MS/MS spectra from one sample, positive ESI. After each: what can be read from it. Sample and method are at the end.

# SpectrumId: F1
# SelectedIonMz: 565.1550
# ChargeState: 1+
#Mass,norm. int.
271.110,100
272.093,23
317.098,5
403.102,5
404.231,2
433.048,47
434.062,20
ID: Composition C26H29O14+; not identified further. A better scan would help confirm this. RT 47.5 min. Collision energy 35.

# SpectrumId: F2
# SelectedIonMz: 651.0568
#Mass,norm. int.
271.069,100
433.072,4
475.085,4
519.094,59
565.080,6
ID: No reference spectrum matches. No confident formula. The spectrum may be mixed. RT 48.2 min. Collision energy 35.

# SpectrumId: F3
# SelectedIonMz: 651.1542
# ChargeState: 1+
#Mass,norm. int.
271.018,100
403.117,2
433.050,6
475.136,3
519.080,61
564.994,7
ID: Composition C29H31O17+; not identified further. A better scan would help confirm this. Much of the strong signal is not assigned to this ion. RT 48.3 min. Collision energy 35.

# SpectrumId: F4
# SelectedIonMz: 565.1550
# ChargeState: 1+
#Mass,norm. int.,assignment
271.065,100,C8H15O10+
403.122,3,
433.028,42,
ID: Composition C26H29O14+; not identified further. A better scan would help confirm this. RT 47.2 min. Collision energy 35.
Structure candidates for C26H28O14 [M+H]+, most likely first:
- CC(=O)OCC1OC(OC2=CC(=O)c3c(O)c(C)c(C)c(O)c3C2=O)C(OC(C)=O)C(OC(C)=O)C1OC(C)=O, p=0.15
- something else, p=0.85

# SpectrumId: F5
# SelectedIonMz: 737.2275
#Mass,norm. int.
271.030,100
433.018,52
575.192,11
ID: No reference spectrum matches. Ranked ion formulas (unconfirmed): C28H42N4O17P+ 0.18. RT 47.9 min. Collision energy 35.

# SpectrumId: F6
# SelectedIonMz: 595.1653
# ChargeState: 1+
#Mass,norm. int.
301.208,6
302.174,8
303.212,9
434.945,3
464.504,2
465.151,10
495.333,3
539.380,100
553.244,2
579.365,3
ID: Ion formula probably C27H31O15+. A better scan would help confirm this. Much of the strong signal is not assigned to this ion. RT 47.3 min. Collision energy 35.

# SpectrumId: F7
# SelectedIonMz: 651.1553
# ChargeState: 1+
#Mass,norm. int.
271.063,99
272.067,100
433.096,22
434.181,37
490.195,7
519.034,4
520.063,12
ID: Ion formula probably C29H31O17+. Much of the strong signal is not assigned to this ion. RT 47.3 min. Collision energy 35.

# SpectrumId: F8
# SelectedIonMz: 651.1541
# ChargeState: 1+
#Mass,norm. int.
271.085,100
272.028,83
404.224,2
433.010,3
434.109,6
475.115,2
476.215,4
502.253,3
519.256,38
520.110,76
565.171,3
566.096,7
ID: Composition C29H31O17+; not identified further. A better scan would help confirm this. RT 48.4 min. Collision energy 35.

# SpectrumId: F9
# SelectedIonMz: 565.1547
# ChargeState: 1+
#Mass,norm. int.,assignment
190.930,4,
234.942,5,
271.046,100,C11H11O8+
278.958,3,
317.128,2,
323.023,2,
366.987,2,
403.137,4,
433.029,45,
529.033,31,
530.082,4,
ID: Composition C26H29O14+; not identified further. A better scan would help confirm this. RT 47.7 min. Collision energy 35.
Structure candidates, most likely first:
- Apiin, O=c1cc(-c2ccc(O)cc2)oc2cc(OC3OC(CO)C(O)C(O)C3OC3OCC(O)(CO)C3O)cc(O)c12 as [M+H]+, p=0.21
- Pelargonidin 3-lathyroside, OCC1OC(Oc2cc3c(O)cc(O)cc3[o+]c2-c2ccc(O)cc2)C(OC2OCC(O)C(O)C2O)C(O)C1O as [M]+, p=0.04
- something else, p=0.75

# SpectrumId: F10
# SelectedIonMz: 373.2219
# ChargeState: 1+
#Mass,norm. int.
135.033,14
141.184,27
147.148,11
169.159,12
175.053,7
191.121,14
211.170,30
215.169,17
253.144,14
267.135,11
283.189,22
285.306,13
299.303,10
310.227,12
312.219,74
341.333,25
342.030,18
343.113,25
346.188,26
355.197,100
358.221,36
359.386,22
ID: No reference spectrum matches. No confident formula. Losses from the precursor: C6H10O5 to 211.170. RT 47.2 min. Collision energy 35.

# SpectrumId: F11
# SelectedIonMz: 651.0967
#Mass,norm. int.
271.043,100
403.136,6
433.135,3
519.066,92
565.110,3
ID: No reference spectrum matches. No confident formula. The spectrum may be mixed. RT 48.1 min. Collision energy 35.

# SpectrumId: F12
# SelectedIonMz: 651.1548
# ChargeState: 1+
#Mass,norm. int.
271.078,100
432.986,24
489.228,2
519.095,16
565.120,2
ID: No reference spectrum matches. Ranked ion formulas (unconfirmed): C27H32NaO17+ 0.11. RT 47.2 min. Collision energy 35.

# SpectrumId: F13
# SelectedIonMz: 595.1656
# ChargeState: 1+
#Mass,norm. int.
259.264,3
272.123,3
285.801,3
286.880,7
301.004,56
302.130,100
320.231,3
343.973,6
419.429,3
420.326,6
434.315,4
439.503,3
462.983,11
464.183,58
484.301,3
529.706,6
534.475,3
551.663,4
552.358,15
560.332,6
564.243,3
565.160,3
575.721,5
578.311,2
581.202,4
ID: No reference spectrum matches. Ranked ion formulas (unconfirmed): C19H37N2O15P2+ 0.08. RT 47.6 min. Collision energy 35.

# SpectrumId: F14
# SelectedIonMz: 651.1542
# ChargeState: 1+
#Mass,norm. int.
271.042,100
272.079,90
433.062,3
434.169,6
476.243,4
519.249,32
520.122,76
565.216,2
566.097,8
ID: Composition C29H31O17+; not identified further. A better scan would help confirm this. RT 48.4 min. Collision energy 35.

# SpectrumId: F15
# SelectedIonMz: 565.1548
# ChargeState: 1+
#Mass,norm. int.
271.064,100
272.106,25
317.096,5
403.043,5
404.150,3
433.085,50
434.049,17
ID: Ion formula probably C26H29O14+. A better scan would help confirm this. RT 47.5 min. Collision energy 35.

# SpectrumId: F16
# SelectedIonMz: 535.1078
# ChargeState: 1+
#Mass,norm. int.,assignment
287.072,100,C19H11O3+
449.103,20,
491.117,4,
517.184,3,
ID: Ion formula probably C24H23O14+. RT 47.3 min. Collision energy 35.

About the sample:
Listed for the study as a whole: Petroselinum crispum, blank sample
MS platform: LTQ-FT (Thermo Fisher Scientific)
Run details: cultivar: Paramount; tissue: shoot; treatment: greenhouse grown, 15N labeled
Title: LC-MS analysis of parsley
